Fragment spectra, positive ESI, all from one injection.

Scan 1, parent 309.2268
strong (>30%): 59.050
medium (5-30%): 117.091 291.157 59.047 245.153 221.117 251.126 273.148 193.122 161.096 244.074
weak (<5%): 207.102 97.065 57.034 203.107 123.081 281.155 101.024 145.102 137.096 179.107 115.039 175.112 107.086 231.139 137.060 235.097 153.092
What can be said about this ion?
Ion formula probably C15H33O6+. Estimated probability 0.60. It comes off at 504 s.
Fragment ions: 57.034 C3H5O+; 59.050 C3H7O+; 97.065 C6H9O+; 101.024 C4H5O3+; 117.091 C6H13O2+; 123.081 C8H11O+; 161.096 C11H13O+; 193.122 C12H17O2+
Candidates for C15H32O6 [M+H]+, with the chance of each: PPG (5), CC(O)COC(C)COC(C)COC(C)COC(C)CO: 18%; CC(O)COCC(C)OC(C)COCC(C)OC(C)CO: 5%; CC(O)COC(C)COCC(C)OCC(C)OCC(C)O: 4%; other: 73%

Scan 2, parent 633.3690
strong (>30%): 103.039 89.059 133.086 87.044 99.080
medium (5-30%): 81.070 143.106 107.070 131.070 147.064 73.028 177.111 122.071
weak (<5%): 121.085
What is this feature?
Ion formula probably C28H57O15+. Estimated probability 0.75. It comes off at 546 s.
Fragment ions: 73.028 C3H5O2+; 81.070 C6H9+; 87.044 C4H7O2+; 89.059 C4H9O2+; 99.080 C6H11O+; 103.039 C4H7O3+; 107.070 C4H11O3+; 121.085 C5H13O3+; 131.070 C6H11O3+; 133.086 C6H13O3+; 143.106 C8H15O2+; 177.111 C8H17O4+

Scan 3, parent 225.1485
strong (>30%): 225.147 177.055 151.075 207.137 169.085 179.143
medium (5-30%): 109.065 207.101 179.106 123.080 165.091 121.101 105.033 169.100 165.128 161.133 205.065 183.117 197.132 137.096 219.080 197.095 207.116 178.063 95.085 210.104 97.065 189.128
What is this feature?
The ion is C13H21O3+. Estimated probability 0.99. It comes off at 531 s.
Fragment ions: 95.085 C7H11+; 97.065 C6H9O+; 105.033 C7H5O+; 109.065 C7H9O+; 121.101 C9H13+; 123.080 C8H11O+; 137.096 C9H13O+; 151.075 C9H11O2+; 161.133 C12H17+; 165.091 C10H13O2+; 165.128 C11H17O+; 169.085 C9H13O3+; 179.106 C11H15O2+; 179.143 C12H19O+; 189.128 C13H17O+; 207.137 C13H19O2+; 225.147 precursor
Candidates for C13H20O3 [M+H]+, with the chance of each: Cadopherone D, CCC(C)C1=C2C(=O)OCC2C(C)C(C)O1: 15%; CCC(=O)C(C)C1=C(C)C(=O)C(C)C(C)O1: 5%; Cadopherone A, CCC(C)C1=C2C(=O)OC(C)C(C)C2CO1: 5%; other: 75%

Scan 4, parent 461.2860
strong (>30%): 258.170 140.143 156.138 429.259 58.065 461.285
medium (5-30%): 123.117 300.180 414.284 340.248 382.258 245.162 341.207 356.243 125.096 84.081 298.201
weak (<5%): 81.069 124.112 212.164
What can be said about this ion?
Precursor loses CH4O to 429.259. Low-mass fragments fit 156.138 C9H18NO+, 140.143 C9H18N+, 125.096 C8H13O+, 123.117 C9H15+, 84.081 C5H10N+, 58.065 C3H8N+. Tentative formulas, best first: C22H41N2O8+ (score 0.27, explains 100%). It comes off at 525 s.

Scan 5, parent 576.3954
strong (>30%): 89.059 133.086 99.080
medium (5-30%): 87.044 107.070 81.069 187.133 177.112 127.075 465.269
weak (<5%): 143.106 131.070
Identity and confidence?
Ion formula probably C26H58NO12+. Estimated probability 0.56. It comes off at 493 s.
Fragment ions: 81.069 C6H9+; 87.044 C4H7O2+; 89.059 C4H9O2+; 99.080 C6H11O+; 107.070 C4H11O3+; 127.075 C7H11O2+; 131.070 C6H11O3+; 133.086 C6H13O3+; 143.106 C8H15O2+; 177.112 C8H17O4+; 187.133 C10H19O3+
Candidates for C26H54O12 [M+NH4]+, with the chance of each: CCCCOCCOCCOCCOCCOCCOCCOCCOCCOCCOCCOCCO: 22%; other: 78%

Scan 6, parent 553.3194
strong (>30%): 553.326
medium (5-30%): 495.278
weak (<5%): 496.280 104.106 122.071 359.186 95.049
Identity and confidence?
Low-mass fragments fit 122.071 C6H8N3+, 104.106 C5H14NO+, 95.049 C6H7O+. It comes off at 465 s.

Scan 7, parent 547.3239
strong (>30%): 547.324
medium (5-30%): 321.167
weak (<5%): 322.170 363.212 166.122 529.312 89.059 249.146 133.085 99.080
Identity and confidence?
Ion formula probably C29H48NaO8+. Estimated probability 0.82. It comes off at 490 s.
Fragment ions: 99.080 C6H11O+; 249.146 C13H22NaO3+; 321.167 C16H26NaO5+; 529.312 C29H46NaO7+; 547.324 precursor
Candidates for C29H48O8 [M+Na]+, with the chance of each: CC(C)(O)C(CO)CC(O)C(C)(O)C1CCC2(O)C3=CC(=O)C4(C)CC(O)C(O)CC4(C)C3CCC12C: 13%; CCC(CC(O)C(C)(O)C1CCC2(O)C3=CC(=O)C4CC(O)C(O)C(O)C4(C)C3CCC12C)C(C)(C)O: 4%; other: 83%

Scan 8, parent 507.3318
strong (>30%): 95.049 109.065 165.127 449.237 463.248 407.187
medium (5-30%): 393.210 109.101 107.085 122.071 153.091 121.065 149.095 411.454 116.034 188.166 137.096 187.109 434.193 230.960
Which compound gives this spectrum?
Ion formula probably C29H47O7+. Estimated probability 0.64. It comes off at 495 s.
Fragment ions: 95.049 C6H7O+; 107.085 C8H11+; 109.065 C7H9O+; 109.101 C8H13+; 121.065 C8H9O+; 137.096 C9H13O+; 149.095 C10H13O+; 153.091 C9H13O2+; 165.127 C11H17O+

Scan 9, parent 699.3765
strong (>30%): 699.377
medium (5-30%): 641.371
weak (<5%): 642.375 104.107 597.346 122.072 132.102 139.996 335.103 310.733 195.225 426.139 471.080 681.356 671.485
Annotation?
Ion C30H60NaO16+, likely [M+Na]+ of C30H60O16; structure open. This ion alone may not settle the call. Estimated probability 0.72. It comes off at 567 s.

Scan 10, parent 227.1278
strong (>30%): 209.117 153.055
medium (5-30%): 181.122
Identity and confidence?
Ion C12H19O4+, likely [M+H]+ of C12H18O4; structure open. A better scan would help confirm this. Estimated probability 0.77. It comes off at 489 s.
Fragment ions: 153.055 C8H9O3+; 181.122 C11H17O2+; 209.117 C12H17O3+

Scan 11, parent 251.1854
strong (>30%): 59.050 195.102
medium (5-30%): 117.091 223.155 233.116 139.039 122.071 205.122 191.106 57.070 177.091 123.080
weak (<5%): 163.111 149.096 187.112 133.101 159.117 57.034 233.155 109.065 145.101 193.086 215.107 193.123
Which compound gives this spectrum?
Ion C12H27O5+, likely [M+H]+ of C12H26O5; structure open. Likely class: Organooxygen compounds. Estimated probability 0.84. It comes off at 399 s.
Fragment ions: 57.070 C4H9+; 59.050 C3H7O+; 117.091 C6H13O2+; 123.080 C8H11O+; 163.111 C11H15O+
Candidates for C12H26O5 [M+H]+, with the chance of each: Tetrapropylene glycol, CC(O)COC(C)COC(C)COC(C)CO: 38%; 3-[3-[3-(3-hydroxypropoxy)propoxy]propoxy]propan-1-ol, OCCCOCCCOCCCOCCCO: 10%; CC(O)COC(C)COCC(C)OCC(C)O: 6%; other: 46%

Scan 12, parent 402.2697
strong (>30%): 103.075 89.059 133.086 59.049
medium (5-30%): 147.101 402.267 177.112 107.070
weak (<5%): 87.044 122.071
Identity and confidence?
Likely COCCOCCOCCOCCOCCOCCOCCOCCO (C17H36O9, [M+NH4]+). Estimated probability 0.74. It comes off at 377 s.
Fragment ions: 59.049 C3H7O+; 87.044 C4H7O2+; 89.059 C4H9O2+; 103.075 C5H11O2+ (*CCOCCOC); 107.070 C4H11O3+ (*OCCOCCO); 133.086 C6H13O3+; 147.101 C7H15O3+ (*CCOCCOCCOC); 177.112 C8H17O4+; 402.267 precursor
Candidates for C17H36O9 [M+NH4]+, with the chance of each: COCCOCCOCCOCCOCCOCCOCCOCCO: 74%; other: 26%

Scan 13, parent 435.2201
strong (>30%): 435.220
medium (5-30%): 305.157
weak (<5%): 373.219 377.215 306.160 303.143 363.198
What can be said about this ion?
Tentative formulas, best first: C24H35O5S+ (score 0.35, explains 91%). It comes off at 407 s.

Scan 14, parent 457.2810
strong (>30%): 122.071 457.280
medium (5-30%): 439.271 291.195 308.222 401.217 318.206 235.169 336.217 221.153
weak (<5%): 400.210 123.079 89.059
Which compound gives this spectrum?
Ion formula probably C25H37N4O4+. Estimated probability 0.77. It comes off at 553 s.
Fragment ions: 122.071 C6H8N3+; 123.079 C8H11O+; 221.153 C14H21O2+; 235.169 C15H23O2+; 291.195 C18H27O3+; 308.222 C18H30NO3+; 318.206 C19H28NO3+; 336.217 C19H30NO4+; 401.217 C21H29N4O4+; 439.271 C25H35N4O3+; 457.280 precursor

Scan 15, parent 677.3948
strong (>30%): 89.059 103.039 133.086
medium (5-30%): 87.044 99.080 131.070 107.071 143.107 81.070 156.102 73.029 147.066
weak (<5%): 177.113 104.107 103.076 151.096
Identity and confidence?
Ion formula probably C30H61O16+. Estimated probability 0.78. It comes off at 568 s.
Fragment ions: 73.029 C3H5O2+; 81.070 C6H9+; 87.044 C4H7O2+; 89.059 C4H9O2+; 99.080 C6H11O+; 103.039 C4H7O3+; 103.076 C5H11O2+; 107.071 C4H11O3+; 131.070 C6H11O3+; 133.086 C6H13O3+; 143.107 C8H15O2+; 147.066 C6H11O4+

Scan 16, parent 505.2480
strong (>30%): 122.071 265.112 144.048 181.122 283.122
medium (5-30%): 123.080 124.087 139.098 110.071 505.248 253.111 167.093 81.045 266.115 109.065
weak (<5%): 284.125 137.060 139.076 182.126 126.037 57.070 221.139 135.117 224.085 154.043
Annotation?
Low-mass fragments fit 167.093 C7H11N4O+, 139.098 C6H11N4+, 124.087 C6H10N3+, 122.071 C6H8N3+, 110.071 C5H8N3+, 109.065 C7H9O+, 81.045 C4H5N2+. Tentative formulas, best first: C25H37N4O5S+ (score 0.28, explains 94%). It comes off at 566 s.

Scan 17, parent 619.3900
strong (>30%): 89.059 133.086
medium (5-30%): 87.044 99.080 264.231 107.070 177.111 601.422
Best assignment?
Ion formula probably C28H59O14+. Estimated probability 0.65. It comes off at 543 s.
Fragment ions: 87.044 C4H7O2+; 89.059 C4H9O2+; 99.080 C6H11O+; 107.070 C4H11O3+; 133.086 C6H13O3+; 177.111 C8H17O4+

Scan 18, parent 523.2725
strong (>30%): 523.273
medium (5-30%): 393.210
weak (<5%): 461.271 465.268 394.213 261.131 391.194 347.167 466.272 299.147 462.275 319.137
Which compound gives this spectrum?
Ion formula probably C22H44NaO12+. Estimated probability 0.57. It comes off at 454 s.
Fragment ions: 261.131 C10H22NaO6+; 299.147 C13H24NaO6+; 319.137 C12H24NaO8+; 347.167 C14H28NaO8+; 391.194 C16H32NaO9+; 393.210 C16H34NaO9+; 461.271 C21H42NaO9+; 465.268 C22H41O10+; 523.273 precursor

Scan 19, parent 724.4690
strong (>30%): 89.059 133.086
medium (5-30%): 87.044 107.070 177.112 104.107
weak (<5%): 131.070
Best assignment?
Ion formula probably C32H70NO16+. Estimated probability 0.59. It comes off at 467 s.
Fragment ions: 87.044 C4H7O2+; 89.059 C4H9O2+; 107.070 C4H11O3+; 131.070 C6H11O3+; 133.086 C6H13O3+; 177.112 C8H17O4+
Candidates for C32H66O16 [M+NH4]+, with the chance of each: OCCOCCOCCOCCOCCOCCOCCOCCCCOCCOCCOCCOCCOCCOCCOCCO (in silico): 11%; CCOCCOCCOCCOCCOCCOCCOCCOCCOCCOCCOCCOCCOCCOCCOCCO: 4%; other: 85%

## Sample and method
Organism or sample type: Ostreopsis
Acquired on: LTQ Orbitrap Elite
This injection: extract: PPL solid phase extraction at pH 8; material: culture supernatant
Study: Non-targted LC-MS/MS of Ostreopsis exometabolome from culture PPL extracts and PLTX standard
Keywords: Ostreopsis, DOM, exometabolome
